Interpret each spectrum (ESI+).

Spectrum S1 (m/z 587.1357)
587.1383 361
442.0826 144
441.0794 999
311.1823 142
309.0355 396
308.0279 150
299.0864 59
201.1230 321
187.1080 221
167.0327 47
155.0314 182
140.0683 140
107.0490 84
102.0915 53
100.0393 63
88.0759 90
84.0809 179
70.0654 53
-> Neutral losses: C6H10O4 to 441.0794. By mass alone: 102.0915 C5H12NO+, 100.0393 C4H6NO2+, 88.0759 C4H10NO+, 84.0809 C5H10N+, 70.0654 C4H8N+. Commonly read as 84.0809 (lysine or pipecolate immonium), though other structures fit. tR 93 s.

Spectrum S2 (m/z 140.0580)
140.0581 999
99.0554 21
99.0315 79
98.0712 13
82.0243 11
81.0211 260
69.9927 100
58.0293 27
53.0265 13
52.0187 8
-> By mass alone: 99.0554 C4H7N2O+. tR 46 s.

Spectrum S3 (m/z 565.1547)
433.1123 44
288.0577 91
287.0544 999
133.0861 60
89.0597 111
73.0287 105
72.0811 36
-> Tentatively Kaempferol 3-xylosyl-(1->2)-rhamnoside, CC1OC(Oc2c(-c3ccc(O)cc3)oc3cc(O)cc(O)c3c2=O)C(OC2OCC(O)C(O)C2O)C(O)C1O or a related isomer (C26H28O14, [M+H]+). Likely class: Flavonoids. tR 70 s.
Annotated peaks: 433.1123 C21H21O10+; 287.0544 C15H11O6+; 133.0861 C6H13O3+; 89.0597 C4H9O2+; 73.0287 C3H5O2+

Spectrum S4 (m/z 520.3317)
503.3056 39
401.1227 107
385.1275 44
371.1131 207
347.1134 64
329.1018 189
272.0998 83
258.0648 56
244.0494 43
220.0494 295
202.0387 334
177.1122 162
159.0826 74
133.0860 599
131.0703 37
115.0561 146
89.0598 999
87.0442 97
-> Likely undecaethylene glycol, OCCOCCOCCOCCOCCOCCOCCOCCOCCOCCOCCO (C22H46O12, [M+NH4]+). tR 60 s.
Annotated peaks: 177.1122 C8H17O4+ (*CCOCCOCCOCCO); 133.0860 C6H13O3+ (*CCOCCOCCO); 89.0598 C4H9O2+ (*CCOCCO); 87.0442 C4H7O2+
Candidates for C22H46O12 [M+NH4]+, with the chance of each: undecaethylene glycol, OCCOCCOCCOCCOCCOCCOCCOCCOCCOCCOCCO: 81%; CCOC(O)COCCOCCOCCOCCOCCOCCOCCOCCOCCO: 7%; other: 12%

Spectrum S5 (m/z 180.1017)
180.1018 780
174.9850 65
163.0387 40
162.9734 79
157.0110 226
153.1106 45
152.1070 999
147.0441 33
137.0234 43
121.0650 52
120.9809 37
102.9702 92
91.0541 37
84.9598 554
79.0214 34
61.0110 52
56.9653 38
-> Tentatively fusaric acid, CCCCc1ccc(C(=O)O)nc1 (C10H13NO2, [M+H]+). tR 111 s.
Annotated peaks: 180.1018 C10H14NO2+ precursor; 152.1070 C9H14NO+; 121.0650 C8H9O+
Candidates for C10H13NO2 [M+H]+, with the chance of each: fusaric acid, CCCCc1ccc(C(=O)O)nc1: 54%; other: 46%

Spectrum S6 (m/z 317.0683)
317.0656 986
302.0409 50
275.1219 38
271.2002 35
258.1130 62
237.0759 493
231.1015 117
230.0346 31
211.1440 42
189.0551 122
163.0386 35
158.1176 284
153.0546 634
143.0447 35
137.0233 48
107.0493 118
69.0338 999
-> By mass alone: 107.0493 C7H7O+, 69.0338 C4H5O+. tR 106 s.

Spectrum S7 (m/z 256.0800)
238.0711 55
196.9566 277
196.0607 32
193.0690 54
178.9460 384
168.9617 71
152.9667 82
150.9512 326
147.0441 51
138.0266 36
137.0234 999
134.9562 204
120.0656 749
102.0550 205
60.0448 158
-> Tentatively methyl 2-[(2,3-dihydroxybenzoyl)amino]-3-hydroxypropanoate, COC(=O)C(CO)NC(=O)c1cccc(O)c1O or a related isomer (C11H13NO6, [M+H]+). tR 59 s.
Annotated peaks: 238.0711 C11H12NO5+; 147.0441 C9H7O2+; 137.0234 C7H5O3+; 120.0656 C4H10NO3+; 102.0550 C4H8NO2+; 60.0448 C2H6NO+
Candidates for C11H13NO6 [M+H]+, with the chance of each: methyl 2-[(2,3-dihydroxybenzoyl)amino]-3-hydroxypropanoate, COC(=O)C(CO)NC(=O)c1cccc(O)c1O: 28%; methyl 3-[(2,3-dihydroxybenzoyl)amino]-2-hydroxypropanoate, COC(=O)C(O)CNC(=O)c1cccc(O)c1O: 5%; methyl 2-[(2,6-dihydroxybenzoyl)amino]-3-hydroxypropanoate, COC(=O)C(CO)NC(=O)c1c(O)cccc1O: 4%; other: 63%

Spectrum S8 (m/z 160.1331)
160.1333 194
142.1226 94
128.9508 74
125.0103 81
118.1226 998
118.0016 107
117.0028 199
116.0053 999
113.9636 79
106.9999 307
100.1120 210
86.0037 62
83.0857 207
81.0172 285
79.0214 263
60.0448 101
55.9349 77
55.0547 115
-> The ion is C8H18NO2+. Some main peaks are unassigned, so the spectrum may be mixed. tR 67 s.

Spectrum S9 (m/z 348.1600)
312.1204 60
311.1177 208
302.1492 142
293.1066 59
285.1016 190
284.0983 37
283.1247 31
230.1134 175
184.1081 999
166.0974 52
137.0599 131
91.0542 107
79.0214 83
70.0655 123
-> By mass alone: 91.0542 C7H7+, 70.0655 C4H8N+. tR 106 s.

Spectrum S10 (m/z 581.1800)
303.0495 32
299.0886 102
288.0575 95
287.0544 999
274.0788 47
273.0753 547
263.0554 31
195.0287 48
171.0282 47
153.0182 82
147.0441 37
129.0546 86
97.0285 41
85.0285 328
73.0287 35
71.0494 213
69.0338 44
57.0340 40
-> Formula candidates: C34H29O9+ (score 0.62, explains 95%); C22H33N2O16+ (score 0.11, explains 100%). The first would be C34H28O9 as [M+H]+. Under C34H29O9+: assigned ions: 287.0544 C15H11O6+, 273.0753 C15H13O5+, 195.0287 C9H7O5+, 171.0282 C7H7O5+, 153.0182 C7H5O4+, 129.0546 C6H9O3+, 97.0285 C5H5O2+, 85.0285 C4H5O2+, 71.0494 C4H7O+, 69.0338 C4H5O+. tR 77 s.

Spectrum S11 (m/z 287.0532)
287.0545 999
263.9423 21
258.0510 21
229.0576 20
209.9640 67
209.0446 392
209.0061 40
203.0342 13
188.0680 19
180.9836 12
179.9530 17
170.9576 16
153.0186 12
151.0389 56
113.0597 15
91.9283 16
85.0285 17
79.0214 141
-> Ion formula probably C15H11O6+. Possibly formed in the source. tR 75 s.

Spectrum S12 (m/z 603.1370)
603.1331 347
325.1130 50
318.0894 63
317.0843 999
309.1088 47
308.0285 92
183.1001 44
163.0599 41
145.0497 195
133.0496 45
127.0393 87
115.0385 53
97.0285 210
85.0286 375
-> By mass alone: 127.0393 C6H7O3+, 115.0385 C5H7O3+, 97.0285 C5H5O2+, 85.0286 C4H5O2+. tR 115 s.

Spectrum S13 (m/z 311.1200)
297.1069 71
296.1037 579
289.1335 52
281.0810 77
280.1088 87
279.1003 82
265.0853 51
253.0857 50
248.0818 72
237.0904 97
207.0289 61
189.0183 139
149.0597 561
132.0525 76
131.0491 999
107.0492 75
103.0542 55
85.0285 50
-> By mass alone: 103.0542 C8H7+, 85.0285 C4H5O2+. tR 104 s.

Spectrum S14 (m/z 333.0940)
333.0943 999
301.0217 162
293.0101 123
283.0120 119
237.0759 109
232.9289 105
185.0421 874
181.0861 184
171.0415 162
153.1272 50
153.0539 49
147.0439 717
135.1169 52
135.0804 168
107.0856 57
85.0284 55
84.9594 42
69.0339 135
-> Tentatively 1-O-trans-cinnamoyl-beta-D-glucopyranose, O=C(C=Cc1ccccc1)OC1OC(CO)C(O)C(O)C1O or a related isomer (C15H18O7, [M+Na]+). tR 89 s.
Annotated peaks: 333.0943 C15H18NaO7+ precursor; 237.0759 C12H13O5+; 185.0421 C6H10NaO5+; 181.0861 C10H13O3+; 171.0415 C9H8NaO2+; 153.0539 C8H9O3+; 147.0439 C9H7O2+; 135.1169 C10H15+; 135.0804 C9H11O+; 107.0856 C8H11+; 85.0284 C4H5O2+; 69.0339 C4H5O+
Candidates for C15H18O7 [M+Na]+, with the chance of each: 1-O-trans-cinnamoyl-beta-D-glucopyranose, O=C(C=Cc1ccccc1)OC1OC(CO)C(O)C(O)C1O: 24%; other: 76%

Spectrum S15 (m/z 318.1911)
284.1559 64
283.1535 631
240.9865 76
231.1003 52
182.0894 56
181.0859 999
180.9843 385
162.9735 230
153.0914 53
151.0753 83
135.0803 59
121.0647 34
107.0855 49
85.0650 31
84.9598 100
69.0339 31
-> The ion is C15H28NO6+. Some main peaks are unassigned, so the spectrum may be mixed. tR 83 s.

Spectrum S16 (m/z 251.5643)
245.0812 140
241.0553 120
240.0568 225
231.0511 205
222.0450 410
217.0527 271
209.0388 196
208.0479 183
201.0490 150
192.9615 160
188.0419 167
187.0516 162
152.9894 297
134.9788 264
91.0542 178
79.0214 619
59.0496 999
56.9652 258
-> No confident match or formula. tR 112 s.

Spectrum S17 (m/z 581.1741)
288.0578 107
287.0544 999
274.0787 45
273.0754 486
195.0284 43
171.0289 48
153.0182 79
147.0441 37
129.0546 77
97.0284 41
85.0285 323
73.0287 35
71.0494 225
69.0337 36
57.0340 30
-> By mass alone: 85.0285 C4H5O2+, 71.0494 C4H7O+. Formula candidates: C23H33O17+ (score 0.38, explains 98%). tR 103 s.

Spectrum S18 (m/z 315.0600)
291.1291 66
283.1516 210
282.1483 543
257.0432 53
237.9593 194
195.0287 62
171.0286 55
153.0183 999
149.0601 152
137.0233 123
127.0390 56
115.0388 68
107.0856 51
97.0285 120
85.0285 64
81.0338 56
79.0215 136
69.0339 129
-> By mass alone: 127.0390 C6H7O3+, 115.0388 C5H7O3+, 107.0856 C8H11+, 97.0285 C5H5O2+, 85.0285 C4H5O2+, 81.0338 C5H5O+, 69.0339 C4H5O+. tR 95 s.

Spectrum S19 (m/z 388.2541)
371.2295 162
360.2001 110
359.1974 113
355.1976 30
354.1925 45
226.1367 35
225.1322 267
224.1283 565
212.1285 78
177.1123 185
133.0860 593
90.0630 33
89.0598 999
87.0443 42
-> Likely Octaethylene glycol, OCCOCCOCCOCCOCCOCCOCCOCCO (C16H34O9, [M+NH4]+). Likely class: Organooxygen compounds. tR 51 s.
Annotated peaks: 371.2295 C16H35O9+; 212.1285 C11H18NO3+; 177.1123 C8H17O4+ (*CCOCCOCCOCCO); 133.0860 C6H13O3+ (*CCOCCOCCO); 89.0598 C4H9O2+ (*CCOCCO); 87.0443 C4H7O2+
Candidates for C16H34O9 [M+NH4]+, with the chance of each: Octaethylene glycol, OCCOCCOCCOCCOCCOCCOCCOCCO: 87%; other: 13%

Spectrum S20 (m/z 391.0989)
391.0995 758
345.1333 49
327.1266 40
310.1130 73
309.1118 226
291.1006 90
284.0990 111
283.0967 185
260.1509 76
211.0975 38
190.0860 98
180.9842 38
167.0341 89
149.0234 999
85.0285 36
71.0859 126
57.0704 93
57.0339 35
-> By mass alone: 71.0859 C5H11+, 57.0704 C4H9+. Formula candidates: C18H20ClN4O2S+ (score 0.48, explains 89%). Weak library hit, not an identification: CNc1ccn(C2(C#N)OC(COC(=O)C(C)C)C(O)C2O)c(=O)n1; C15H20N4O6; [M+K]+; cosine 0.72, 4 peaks. tR 96 s.

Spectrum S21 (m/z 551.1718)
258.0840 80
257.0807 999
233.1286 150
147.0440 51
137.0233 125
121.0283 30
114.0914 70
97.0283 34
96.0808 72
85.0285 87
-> Tentatively Isoliquiritin apioside, O=C(C=Cc1ccc(OC2OC(CO)C(O)C(O)C2OC2OCC(O)(CO)C2O)cc1)c1ccc(O)cc1O or a related isomer (C26H30O13, [M+H]+). tR 106 s.
Annotated peaks: 257.0807 C15H13O4+; 147.0440 C9H7O2+; 137.0233 C7H5O3+; 85.0285 C4H5O2+
Candidates for C26H30O13 [M+H]+, with the chance of each: Neoliquiritin 2''-apioside, O=C1CC(c2ccc(O)cc2)Oc2cc(OC3OC(CO)C(O)C(O)C3OC3OCC(O)(CO)C3O)ccc21: 26%; Liquiritin apioside, O=C1CC(c2ccc(OC3OC(CO)C(O)C(O)C3OC3OCC(O)(CO)C3O)cc2)Oc2cc(O)ccc21: 16%; Isoliquiritin apioside, O=C(C=Cc1ccc(OC2OC(CO)C(O)C(O)C2OC2OCC(O)(CO)C2O)cc1)c1ccc(O)cc1O: 9%; Liguiritigenin-7-O-apiosyl-4'-O-glucoside, O=C1CC(c2ccc(OC3OC(CO)C(O)C(O)C3O)cc2)Oc2cc(OC3OCC(O)(CO)C3O)ccc21: 5%; other: 44%

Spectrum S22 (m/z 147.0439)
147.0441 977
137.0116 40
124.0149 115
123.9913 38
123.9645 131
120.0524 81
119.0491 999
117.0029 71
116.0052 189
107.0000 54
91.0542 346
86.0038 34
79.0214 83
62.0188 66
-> The ion is C9H7O2+. A better scan would help confirm this. tR 86 s.
Annotated peaks: 147.0441 C9H7O2+ precursor; 119.0491 C8H7O+; 91.0542 C7H7+

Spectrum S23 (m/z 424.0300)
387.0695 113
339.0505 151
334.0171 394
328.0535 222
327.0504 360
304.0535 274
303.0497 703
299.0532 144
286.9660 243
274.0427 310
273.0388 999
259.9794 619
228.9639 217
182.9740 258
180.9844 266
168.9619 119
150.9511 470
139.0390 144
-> Unknown. tR 53 s.

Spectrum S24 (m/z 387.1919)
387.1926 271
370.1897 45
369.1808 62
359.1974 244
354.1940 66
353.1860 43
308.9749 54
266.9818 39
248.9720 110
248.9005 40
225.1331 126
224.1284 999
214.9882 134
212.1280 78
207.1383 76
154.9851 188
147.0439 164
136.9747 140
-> Neutral losses: CO to 359.1974. Formula candidates: C13H33N4O5P2+ (score 0.15, explains 74%). tR 55 s.

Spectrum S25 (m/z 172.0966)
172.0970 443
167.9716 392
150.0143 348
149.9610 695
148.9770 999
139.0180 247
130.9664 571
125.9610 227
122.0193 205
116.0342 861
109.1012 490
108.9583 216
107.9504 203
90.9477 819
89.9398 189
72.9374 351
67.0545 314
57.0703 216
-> Ion C8H14NO3+, likely [M+H]+ of C8H13NO3; structure open. Some main peaks are unassigned, so the spectrum may be mixed. tR 100 s.

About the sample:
MS platform: Q-Exactive plus
This injection: material: NIH standard mixture; dose: concentration level 1; method: MS1 resolution 17K, TOP8; run type: standard
Study: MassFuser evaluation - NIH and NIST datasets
